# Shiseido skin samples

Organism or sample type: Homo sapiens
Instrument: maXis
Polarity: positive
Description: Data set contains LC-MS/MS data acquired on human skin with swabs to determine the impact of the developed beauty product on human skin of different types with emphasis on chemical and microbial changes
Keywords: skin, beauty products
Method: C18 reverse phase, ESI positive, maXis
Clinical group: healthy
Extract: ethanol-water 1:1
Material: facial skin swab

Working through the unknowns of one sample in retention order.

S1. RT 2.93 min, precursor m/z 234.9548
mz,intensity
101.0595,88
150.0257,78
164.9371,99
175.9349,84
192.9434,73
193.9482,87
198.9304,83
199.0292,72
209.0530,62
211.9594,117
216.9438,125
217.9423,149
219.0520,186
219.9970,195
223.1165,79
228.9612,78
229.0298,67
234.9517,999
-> Losses from the precursor: H2O to 216.9438, C2H2O to 192.9434.

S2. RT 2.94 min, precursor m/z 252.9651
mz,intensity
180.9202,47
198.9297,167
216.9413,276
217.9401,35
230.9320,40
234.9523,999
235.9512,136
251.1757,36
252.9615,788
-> Reads as inorganic or metal-containing ion. Estimated probability 0.80.

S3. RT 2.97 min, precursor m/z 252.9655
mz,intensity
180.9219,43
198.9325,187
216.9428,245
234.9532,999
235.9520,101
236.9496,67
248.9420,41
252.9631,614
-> Reads as inorganic or metal-containing ion. Estimated probability 0.80.

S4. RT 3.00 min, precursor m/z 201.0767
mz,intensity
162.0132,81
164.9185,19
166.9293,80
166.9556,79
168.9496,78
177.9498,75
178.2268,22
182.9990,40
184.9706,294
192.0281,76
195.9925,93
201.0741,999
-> Reads as inorganic or metal-containing ion. A better scan would help confirm this. Estimated probability 0.76.

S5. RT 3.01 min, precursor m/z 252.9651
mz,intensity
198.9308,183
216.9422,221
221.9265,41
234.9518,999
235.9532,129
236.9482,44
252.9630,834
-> Reads as inorganic or metal-containing ion. Estimated probability 0.80.

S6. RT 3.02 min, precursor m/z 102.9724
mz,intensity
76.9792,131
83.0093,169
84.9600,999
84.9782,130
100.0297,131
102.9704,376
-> Reads as inorganic or metal-containing ion. Estimated probability 0.80.

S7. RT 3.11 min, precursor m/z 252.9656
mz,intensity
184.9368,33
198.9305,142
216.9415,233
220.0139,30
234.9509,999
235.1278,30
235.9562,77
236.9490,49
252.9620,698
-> Reads as inorganic or metal-containing ion. Estimated probability 0.80.

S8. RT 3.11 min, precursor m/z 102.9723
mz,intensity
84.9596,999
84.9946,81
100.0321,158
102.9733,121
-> Reads as inorganic or metal-containing ion. A better scan would help confirm this. Estimated probability 0.78.

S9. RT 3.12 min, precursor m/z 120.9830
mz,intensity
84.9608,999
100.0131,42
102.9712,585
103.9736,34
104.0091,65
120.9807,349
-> Reads as inorganic or metal-containing ion. A better scan would help confirm this. Estimated probability 0.78.

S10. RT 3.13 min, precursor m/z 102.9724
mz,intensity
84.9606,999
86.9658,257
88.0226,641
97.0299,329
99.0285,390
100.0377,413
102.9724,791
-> Reads as inorganic or metal-containing ion. A better scan would help confirm this. Estimated probability 0.75.

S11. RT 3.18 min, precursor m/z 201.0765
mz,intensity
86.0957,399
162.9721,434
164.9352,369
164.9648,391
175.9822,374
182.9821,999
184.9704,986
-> Reads as inorganic or metal-containing ion. A better scan would help confirm this. Estimated probability 0.75.

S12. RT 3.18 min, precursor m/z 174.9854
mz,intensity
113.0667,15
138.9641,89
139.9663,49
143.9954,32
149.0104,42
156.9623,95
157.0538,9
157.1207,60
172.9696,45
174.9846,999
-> Reads as inorganic or metal-containing ion. A better scan would help confirm this. Estimated probability 0.71.

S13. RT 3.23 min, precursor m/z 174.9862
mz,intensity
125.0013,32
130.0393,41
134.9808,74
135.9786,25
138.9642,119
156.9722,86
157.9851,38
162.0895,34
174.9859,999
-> Reads as inorganic or metal-containing ion. A better scan would help confirm this. Estimated probability 0.67.

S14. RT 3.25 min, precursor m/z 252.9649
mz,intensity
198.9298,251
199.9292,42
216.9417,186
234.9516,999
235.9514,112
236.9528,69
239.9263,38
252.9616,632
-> Reads as inorganic or metal-containing ion. Estimated probability 0.80.

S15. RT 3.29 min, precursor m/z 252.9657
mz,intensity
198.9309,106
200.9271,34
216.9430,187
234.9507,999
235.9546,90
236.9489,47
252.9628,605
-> Reads as inorganic or metal-containing ion. Estimated probability 0.80.
